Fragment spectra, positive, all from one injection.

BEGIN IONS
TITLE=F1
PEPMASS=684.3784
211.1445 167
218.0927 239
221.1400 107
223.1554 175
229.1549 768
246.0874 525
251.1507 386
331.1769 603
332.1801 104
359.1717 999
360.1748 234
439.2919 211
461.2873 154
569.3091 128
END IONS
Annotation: Ion formula probably C34H50N7O8+. Estimated probability 0.71. It comes off at 965 s.
Assigned peaks: 211.1445 C11H19N2O2+ | 218.0927 C11H12N3O2+ | 223.1554 C11H19N4O+ | 229.1549 C11H21N2O3+ | 246.0874 C12H12N3O3+ | 251.1507 C12H19N4O2+ | 331.1769 C17H23N4O3+ | 439.2919 C22H39N4O5+ | 569.3091 C29H41N6O6+ (C5H9NO2 lost)

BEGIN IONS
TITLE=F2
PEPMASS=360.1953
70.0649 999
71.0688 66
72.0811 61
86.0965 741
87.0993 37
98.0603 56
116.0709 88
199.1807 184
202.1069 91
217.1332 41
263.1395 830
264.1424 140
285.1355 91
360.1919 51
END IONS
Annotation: Tentatively Pro-Pro-Phe, O=C(O)C(Cc1ccccc1)NC(=O)C1CCCN1C(=O)C1CCCN1 or a related isomer (C19H25N3O4, [M+H]+). Likely class: Polypeptides. Estimated probability 0.51. It comes off at 971 s.
Assigned peaks: 70.0649 C4H8N+ | 72.0811 C4H10N+ | 86.0965 C5H12N+ | 98.0603 C5H8NO+ | 116.0709 C5H10NO2+ | 202.1069 C9H16NO4+ (C10H10N2 lost) | 217.1332 C13H17N2O+ (C6H9NO3 lost) | 263.1395 C14H19N2O3+ (C5H7NO lost) | 360.1919 C19H26N3O4+ (precursor)
Candidates for C19H25N3O4 [M+H]+, with the chance of each: Pro-Pro-Phe, O=C(O)C(Cc1ccccc1)NC(=O)C1CCCN1C(=O)C1CCCN1 (0.18) | not listed (0.82)

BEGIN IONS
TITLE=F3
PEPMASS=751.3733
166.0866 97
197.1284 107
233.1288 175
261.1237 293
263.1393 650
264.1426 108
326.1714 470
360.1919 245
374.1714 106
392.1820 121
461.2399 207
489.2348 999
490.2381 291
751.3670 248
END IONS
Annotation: Likely CC(C)C(NC(=O)C1CCCN1C(=O)C(N)Cc1ccc(O)cc1)C(=O)NC(CCC(=O)O)C(=O)N1CCCC1C(=O)NC(Cc1ccccc1)C(=O)O or a close isomer (C38H50N6O10, [M+H]+). Likely class: Carboxylic acids and derivatives. Estimated probability 0.76. It comes off at 976 s.
Assigned peaks: 166.0866 C9H12NO2+ | 197.1284 C10H17N2O2+ | 233.1288 C13H17N2O2+ | 261.1237 C14H17N2O3+ | 263.1393 C14H19N2O3+ | 326.1714 C15H24N3O5+ | 360.1919 C19H26N3O4+ | 374.1714 C19H24N3O5+ | 392.1820 C19H26N3O6+ | 489.2348 C24H33N4O7+ | 751.3670 C38H51N6O10+ (precursor)
Candidates for C38H50N6O10 [M+H]+, with the chance of each: CC(C)C(NC(=O)C1CCCN1C(=O)C(N)Cc1ccc(O)cc1)C(=O)NC(CCC(=O)O)C(=O)N1CCCC1C(=O)NC(Cc1ccccc1)C(=O)O (0.76) | not listed (0.24)

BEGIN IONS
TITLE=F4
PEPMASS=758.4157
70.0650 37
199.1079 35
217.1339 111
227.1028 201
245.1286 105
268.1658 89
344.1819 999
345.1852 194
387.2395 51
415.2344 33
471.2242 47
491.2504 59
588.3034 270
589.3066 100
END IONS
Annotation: Ion C37H56N7O10+, likely [M+H]+ of C37H55N7O10; structure open. Estimated probability 0.88. It comes off at 978 s.
Assigned peaks: 217.1339 C13H17N2O+ | 227.1028 C10H15N2O4+ | 245.1286 C14H17N2O2+ | 268.1658 C13H22N3O3+ | 344.1819 C15H26N3O6+ | 491.2504 C24H35N4O7+ | 588.3034 C29H42N5O8+ (C8H14N2O2 lost)
Candidates for C37H55N7O10 [M+H]+, with the chance of each: CC(NC(=O)C(N)C(C)C)C(=O)N1CCCC1C(=O)NC(Cc1ccccc1)C(=O)N1CCCC1C(=O)NC(CCC(=O)O)C(=O)NC(C(=O)O)C(C)C (in silico) (0.22) | not listed (0.78)

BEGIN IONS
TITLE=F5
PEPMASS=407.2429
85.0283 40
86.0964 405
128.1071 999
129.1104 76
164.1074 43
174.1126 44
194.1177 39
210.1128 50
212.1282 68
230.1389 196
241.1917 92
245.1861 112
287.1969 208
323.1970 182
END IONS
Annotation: Candidate ion formulas, none certain: C18H35N2O8+ (score 0.56, explains 84%). Under C18H35N2O8+: fragments: 323.1970 C17H27N2O4+, 287.1969 C14H27N2O4+, 245.1861 C12H25N2O3+, 241.1917 C13H25N2O2+, 230.1389 C11H20NO4+, 212.1282 C11H18NO3+, 210.1128 C11H16NO3+, 174.1126 C8H16NO3+, 164.1074 C10H14NO+, 128.1071 C7H14NO+, 86.0964 C5H12N+, 85.0283 C4H5O2+. Losses from the precursor: C6H10O5 to 245.1861. It comes off at 979 s.

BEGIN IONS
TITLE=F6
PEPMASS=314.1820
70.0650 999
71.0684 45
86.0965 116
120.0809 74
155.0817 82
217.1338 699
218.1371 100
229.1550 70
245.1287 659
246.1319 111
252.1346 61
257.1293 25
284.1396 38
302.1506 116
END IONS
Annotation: Fragments with one fitting formula: 155.0817 C7H11N2O2+, 86.0965 C5H12N+, 70.0650 C4H8N+. Possible markers: 70.0650 (proline immonium). It comes off at 988 s.

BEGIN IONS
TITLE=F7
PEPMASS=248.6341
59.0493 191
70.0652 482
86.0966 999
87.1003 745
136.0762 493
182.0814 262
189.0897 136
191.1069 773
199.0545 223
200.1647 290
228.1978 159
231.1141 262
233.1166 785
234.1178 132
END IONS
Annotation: No annotation. It comes off at 990 s.

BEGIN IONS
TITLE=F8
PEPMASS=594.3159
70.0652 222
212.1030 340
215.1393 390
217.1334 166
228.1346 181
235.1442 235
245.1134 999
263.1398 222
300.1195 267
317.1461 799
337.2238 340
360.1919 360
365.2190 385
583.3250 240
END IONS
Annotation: Fragments with one fitting formula: 70.0652 C4H8N+. Possible markers: 70.0652 (proline immonium). It comes off at 993 s.

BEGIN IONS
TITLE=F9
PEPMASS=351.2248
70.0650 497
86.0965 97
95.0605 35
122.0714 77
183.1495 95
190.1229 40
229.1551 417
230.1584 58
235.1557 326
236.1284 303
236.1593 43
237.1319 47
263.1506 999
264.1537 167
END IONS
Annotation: Fragments with one fitting formula: 122.0714 C6H8N3+, 86.0965 C5H12N+, 70.0650 C4H8N+. Possible markers: 70.0650 (proline immonium). It comes off at 994 s.

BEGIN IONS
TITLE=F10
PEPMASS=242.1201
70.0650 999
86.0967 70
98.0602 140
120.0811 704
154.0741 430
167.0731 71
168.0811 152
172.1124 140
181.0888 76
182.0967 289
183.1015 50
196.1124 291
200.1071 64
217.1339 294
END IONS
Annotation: Ion C15H16NO2+, likely [M+H]+ of C15H15NO2; structure open. Estimated probability 0.85. It comes off at 1000 s.
Assigned peaks: 70.0650 C4H8N+ (C11H8O2 lost) | 98.0602 C5H8NO+ (C10H8O lost) | 120.0811 C8H10N+ (C7H6O2 lost) | 168.0811 C12H10N+ (C3H6O2 lost) | 172.1124 C12H14N+ (C3H2O2 lost) | 182.0967 C13H12N+ (C2H4O2 lost) | 196.1124 C14H14N+ (CH2O2 lost) | 200.1071 C13H14NO+ (C2H2O lost)

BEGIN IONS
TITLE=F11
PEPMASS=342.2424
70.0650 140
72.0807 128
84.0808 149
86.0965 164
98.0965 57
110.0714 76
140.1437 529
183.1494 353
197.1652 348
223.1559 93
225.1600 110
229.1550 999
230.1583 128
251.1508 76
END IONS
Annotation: Ion C17H32N3O4+, likely [M+H]+ of C17H31N3O4; structure open. Likely class: Carboxylic acids and derivatives. Estimated probability 0.83. It comes off at 1002 s.
Assigned peaks: 70.0650 C4H8N+ | 72.0807 C4H10N+ | 84.0808 C5H10N+ | 86.0965 C5H12N+ | 98.0965 C6H12N+ | 110.0714 C5H8N3+ | 140.1437 C9H18N+ | 183.1494 C10H19N2O+ (C7H13NO3 lost) | 197.1652 C11H21N2O+ (C6H11NO3 lost) | 225.1600 C12H21N2O2+ (C5H11NO2 lost) | 229.1550 C11H21N2O3+ (C6H11NO lost)

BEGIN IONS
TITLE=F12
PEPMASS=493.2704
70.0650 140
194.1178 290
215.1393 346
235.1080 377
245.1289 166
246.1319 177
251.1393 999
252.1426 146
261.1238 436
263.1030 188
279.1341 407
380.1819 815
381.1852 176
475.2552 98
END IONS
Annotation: Ion C24H37N4O7+, likely [M+H]+ of C24H36N4O7; structure open. Estimated probability 0.87. It comes off at 1006 s.
Assigned peaks: 70.0650 C4H8N+ | 194.1178 C11H16NO2+ | 215.1393 C10H19N2O3+ | 235.1080 C12H15N2O3+ | 245.1289 C14H17N2O2+ | 251.1393 C13H19N2O3+ | 261.1238 C14H17N2O3+ | 263.1030 C13H15N2O4+ | 279.1341 C14H19N2O4+ | 380.1819 C18H26N3O6+ (C6H11NO lost) | 475.2552 C24H35N4O6+ (H2O lost)

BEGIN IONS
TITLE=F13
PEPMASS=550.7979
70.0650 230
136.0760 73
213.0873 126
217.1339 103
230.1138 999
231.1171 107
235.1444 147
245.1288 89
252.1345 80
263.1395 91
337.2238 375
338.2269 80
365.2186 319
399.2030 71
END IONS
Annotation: Fragments with one fitting formula: 136.0760 C8H10NO+, 70.0650 C4H8N+. Possible markers: 70.0650 (proline immonium). It comes off at 1011 s.

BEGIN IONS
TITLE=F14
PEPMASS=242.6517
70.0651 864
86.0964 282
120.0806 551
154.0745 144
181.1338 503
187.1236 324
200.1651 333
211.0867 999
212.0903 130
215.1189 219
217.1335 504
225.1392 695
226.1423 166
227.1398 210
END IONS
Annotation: No annotation. It comes off at 1016 s.

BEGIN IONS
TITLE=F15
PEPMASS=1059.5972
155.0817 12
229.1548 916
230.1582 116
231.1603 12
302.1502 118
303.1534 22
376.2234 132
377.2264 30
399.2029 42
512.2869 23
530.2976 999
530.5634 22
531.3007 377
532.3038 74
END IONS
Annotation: Ion formula C54H79N10O12+; adduct and structure open. Much of the strong signal is not assigned to this ion. It comes off at 1018 s.

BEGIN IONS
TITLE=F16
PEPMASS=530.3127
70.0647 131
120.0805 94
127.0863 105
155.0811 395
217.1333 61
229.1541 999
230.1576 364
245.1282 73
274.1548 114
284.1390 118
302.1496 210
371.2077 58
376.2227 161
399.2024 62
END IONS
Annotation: Fragments with one fitting formula: 120.0805 C8H10N+, 70.0647 C4H8N+. It comes off at 1018 s.

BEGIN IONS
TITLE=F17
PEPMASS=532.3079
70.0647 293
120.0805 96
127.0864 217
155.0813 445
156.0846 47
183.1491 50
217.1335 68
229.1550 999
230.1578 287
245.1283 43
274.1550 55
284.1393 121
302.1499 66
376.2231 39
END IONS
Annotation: Fragments with one fitting formula: 127.0864 C6H11N2O+, 120.0805 C8H10N+, 70.0647 C4H8N+. Possible markers: 70.0647 (proline immonium). It comes off at 1019 s.

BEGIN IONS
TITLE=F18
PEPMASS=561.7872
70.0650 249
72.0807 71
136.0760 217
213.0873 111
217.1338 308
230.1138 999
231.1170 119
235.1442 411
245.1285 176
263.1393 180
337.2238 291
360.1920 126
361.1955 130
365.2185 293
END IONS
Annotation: Fragments with one fitting formula: 136.0760 C8H10NO+, 72.0807 C4H10N+, 70.0650 C4H8N+. Possible markers: 136.0760 (tyrosine immonium), 70.0650 (proline immonium). It comes off at 1021 s.

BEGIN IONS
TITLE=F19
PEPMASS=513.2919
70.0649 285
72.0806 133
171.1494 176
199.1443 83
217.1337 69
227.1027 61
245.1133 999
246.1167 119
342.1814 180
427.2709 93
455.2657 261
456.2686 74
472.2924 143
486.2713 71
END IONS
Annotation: Fragments with one fitting formula: 171.1494 C9H19N2O+, 72.0806 C4H10N+, 70.0649 C4H8N+. Possible markers: 70.0649 (proline immonium). It comes off at 1022 s.

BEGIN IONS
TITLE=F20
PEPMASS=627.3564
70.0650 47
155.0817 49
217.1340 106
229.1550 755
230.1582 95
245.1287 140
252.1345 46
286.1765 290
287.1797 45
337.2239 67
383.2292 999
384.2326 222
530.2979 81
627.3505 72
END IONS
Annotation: Likely Isoleucine, L-prolyl-phenylalanyl-prolylglycyl-prolyl-, CCC(C)C(NC(=O)C1CCCN1C(=O)CNC(=O)C1CCCN1C(=O)C(Cc1ccccc1)NC(=O)C1CCCN1)C(=O)O or a close isomer (C32H46N6O7, [M+H]+). Likely class: Polypeptides. Estimated probability 0.70. It comes off at 1027 s.
Assigned peaks: 70.0650 C4H8N+ | 155.0817 C7H11N2O2+ | 217.1340 C13H17N2O+ | 229.1550 C11H21N2O3+ | 245.1287 C14H17N2O2+ | 252.1345 C12H18N3O3+ | 286.1765 C13H24N3O4+ | 337.2239 C17H29N4O3+ | 383.2292 C18H31N4O5+ | 530.2979 C27H40N5O6+ (C5H7NO lost) | 627.3505 C32H47N6O7+ (precursor)
Candidates for C32H46N6O7 [M+H]+, with the chance of each: Isoleucine, L-prolyl-phenylalanyl-prolylglycyl-prolyl-, CCC(C)C(NC(=O)C1CCCN1C(=O)CNC(=O)C1CCCN1C(=O)C(Cc1ccccc1)NC(=O)C1CCCN1)C(=O)O (0.70) | CC(C)CC(NC(=O)C1CCCN1C(=O)CNC(=O)C1CCCN1C(=O)C(Cc1ccccc1)NC(=O)C1CCCN1)C(=O)O (in silico) (0.03) | not listed (0.27)

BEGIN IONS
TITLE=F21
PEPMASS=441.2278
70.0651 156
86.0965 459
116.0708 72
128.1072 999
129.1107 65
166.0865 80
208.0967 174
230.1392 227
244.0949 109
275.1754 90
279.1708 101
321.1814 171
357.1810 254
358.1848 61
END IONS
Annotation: Ion C21H33N2O8+, likely [M+H]+ of C21H32N2O8; structure open. Likely class: Carboxylic acids and derivatives. Estimated probability 0.87. It comes off at 1031 s.
Assigned peaks: 70.0651 C4H8N+ | 86.0965 C5H12N+ | 116.0708 C5H10NO2+ | 128.1072 C7H14NO+ | 166.0865 C9H12NO2+ | 208.0967 C11H14NO3+ | 230.1392 C11H20NO4+ | 244.0949 C11H16O6+• | 275.1754 C16H23N2O2+ (C5H10O6 lost) | 279.1708 C15H23N2O3+ (C6H10O5 lost) | 321.1814 C17H25N2O4+ (C4H8O4 lost) | 357.1810 C20H25N2O4+ (CH8O4 lost)
Candidates for C21H32N2O8 [M+H]+, with the chance of each: CC(C)CC(NC1OC(CO)C(O)C(O)C1O)C(=O)NC(Cc1ccccc1)C(=O)O (in silico) (0.11) | not listed (0.89)

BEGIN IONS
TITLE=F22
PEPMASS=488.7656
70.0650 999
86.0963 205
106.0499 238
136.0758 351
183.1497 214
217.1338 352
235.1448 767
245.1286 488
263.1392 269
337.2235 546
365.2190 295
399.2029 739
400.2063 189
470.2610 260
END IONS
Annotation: Fragments with one fitting formula: 136.0758 C8H10NO+, 106.0499 C3H8NO3+, 86.0963 C5H12N+, 70.0650 C4H8N+. Possible markers: 136.0758 (tyrosine immonium), 86.0963 (leucine or isoleucine immonium), 70.0650 (proline immonium). It comes off at 1031 s.

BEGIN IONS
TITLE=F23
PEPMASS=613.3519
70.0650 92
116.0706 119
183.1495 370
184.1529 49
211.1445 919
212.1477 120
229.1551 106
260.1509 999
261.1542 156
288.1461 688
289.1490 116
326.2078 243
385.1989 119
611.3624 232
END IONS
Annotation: Fragments with one fitting formula: 116.0706 C5H10NO2+, 70.0650 C4H8N+. It comes off at 1035 s.

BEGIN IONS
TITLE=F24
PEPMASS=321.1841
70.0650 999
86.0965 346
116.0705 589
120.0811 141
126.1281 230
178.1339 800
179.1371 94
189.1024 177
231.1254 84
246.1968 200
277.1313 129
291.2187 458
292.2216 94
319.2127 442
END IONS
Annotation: Fragments with one fitting formula: 126.1281 C8H16N+, 120.0811 C8H10N+, 116.0705 C5H10NO2+, 86.0965 C5H12N+, 70.0650 C4H8N+. Possible markers: 86.0965 (leucine or isoleucine immonium), 70.0650 (proline immonium). It comes off at 1036 s.

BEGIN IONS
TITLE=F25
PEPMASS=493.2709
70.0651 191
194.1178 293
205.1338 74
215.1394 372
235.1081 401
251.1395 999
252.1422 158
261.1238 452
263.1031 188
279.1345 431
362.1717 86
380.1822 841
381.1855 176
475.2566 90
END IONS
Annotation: Ion C24H37N4O7+, likely [M+H]+ of C24H36N4O7; structure open. Estimated probability 0.88. It comes off at 1040 s.
Assigned peaks: 70.0651 C4H8N+ | 194.1178 C11H16NO2+ | 205.1338 C12H17N2O+ | 215.1394 C10H19N2O3+ | 235.1081 C12H15N2O3+ | 251.1395 C13H19N2O3+ | 261.1238 C14H17N2O3+ | 263.1031 C13H15N2O4+ | 279.1345 C14H19N2O4+ | 362.1717 C18H24N3O5+ (C6H13NO2 lost) | 380.1822 C18H26N3O6+ (C6H11NO lost) | 475.2566 C24H35N4O6+ (H2O lost)

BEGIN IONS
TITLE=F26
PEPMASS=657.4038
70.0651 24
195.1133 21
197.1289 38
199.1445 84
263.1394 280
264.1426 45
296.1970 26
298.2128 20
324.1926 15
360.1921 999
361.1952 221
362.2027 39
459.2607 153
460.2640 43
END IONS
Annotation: Likely CC(C)C(N)C(=O)NC(C(=O)NC(C(=O)N1CCCC1C(=O)N1CCCC1C(=O)NC(Cc1ccccc1)C(=O)O)C(C)C)C(C)C or a close isomer (C34H52N6O7, [M+H]+). Likely class: Polypeptides. Estimated probability 0.72. It comes off at 1041 s.
Assigned peaks: 199.1445 C10H19N2O2+ | 263.1394 C14H19N2O3+ | 360.1921 C19H26N3O4+ | 459.2607 C24H35N4O5+ (C10H18N2O2 lost)
Candidates for C34H52N6O7 [M+H]+, with the chance of each: CC(C)C(N)C(=O)NC(C(=O)NC(C(=O)N1CCCC1C(=O)N1CCCC1C(=O)NC(Cc1ccccc1)C(=O)O)C(C)C)C(C)C (0.72) | not listed (0.28)

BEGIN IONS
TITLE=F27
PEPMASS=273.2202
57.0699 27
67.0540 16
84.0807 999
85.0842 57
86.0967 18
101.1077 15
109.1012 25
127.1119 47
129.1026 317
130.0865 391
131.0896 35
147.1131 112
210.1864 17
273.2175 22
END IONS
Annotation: Tentatively Lys-C8:0, CCCCCCCC(=O)NC(CCCCN)C(=O)O (C14H28N2O3, [M+H]+). Likely class: Carboxylic acids and derivatives. Estimated probability 0.50. It comes off at 1043 s.
Assigned peaks: 84.0807 C5H10N+ (C9H19NO3 lost) | 127.1119 C8H15O+ (C6H14N2O2 lost) | 129.1026 C6H13N2O+ (C8H16O2 lost) | 130.0865 C6H12NO2+ (C8H17NO lost) | 147.1131 C6H15N2O2+ (C8H14O lost) | 273.2175 C14H29N2O3+ (precursor)
Candidates for C14H28N2O3 [M+H]+, with the chance of each: Lys-C8:0, CCCCCCCC(=O)NC(CCCCN)C(=O)O (0.50) | N(6)-(Octanoyl)lysine, CCCCCCCC(=O)NCCCCC(N)C(=O)O (0.10) | not listed (0.40)

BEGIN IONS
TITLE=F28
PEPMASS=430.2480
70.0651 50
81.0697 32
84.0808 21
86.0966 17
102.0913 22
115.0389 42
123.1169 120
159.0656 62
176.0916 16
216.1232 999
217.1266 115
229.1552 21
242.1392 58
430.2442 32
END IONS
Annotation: Likely COC(=O)CCC(=O)OCCN1C(C)(C)CC(OC(=O)CCC(=O)OC)CC1(C)C (C21H35NO8, [M+H]+). Likely class: Carboxylic acids and derivatives. Estimated probability 0.78. It comes off at 1044 s.
Assigned peaks: 70.0651 C4H8N+ | 115.0389 C5H7O3+ (*C(=O)CCC(=O)OC) | 123.1169 C9H15+ | 159.0656 C7H11O4+ (*CCOC(=O)CCC(=O)OC) | 216.1232 C10H18NO4+ | 242.1392 C12H20NO4+ (C9H16O4 lost) | 430.2442 C21H36NO8+ (precursor)
Candidates for C21H35NO8 [M+H]+, with the chance of each: COC(=O)CCC(=O)OCCN1C(C)(C)CC(OC(=O)CCC(=O)OC)CC1(C)C (0.78) | not listed (0.22)

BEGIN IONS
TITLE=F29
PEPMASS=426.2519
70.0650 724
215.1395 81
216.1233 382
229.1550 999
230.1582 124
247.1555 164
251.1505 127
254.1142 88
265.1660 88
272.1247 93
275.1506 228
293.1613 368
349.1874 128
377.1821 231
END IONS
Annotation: Fragments with one fitting formula: 70.0650 C4H8N+. Possible markers: 70.0650 (proline immonium). It comes off at 1045 s.

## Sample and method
Acquired on: maXis
Preparation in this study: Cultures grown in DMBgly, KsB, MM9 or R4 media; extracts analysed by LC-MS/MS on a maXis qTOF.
Run type: medium control
Medium: MM9
Data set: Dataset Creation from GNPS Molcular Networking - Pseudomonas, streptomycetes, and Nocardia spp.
Keywords: paired omics, Pseudomonas, Nocardia, Streptomycetes
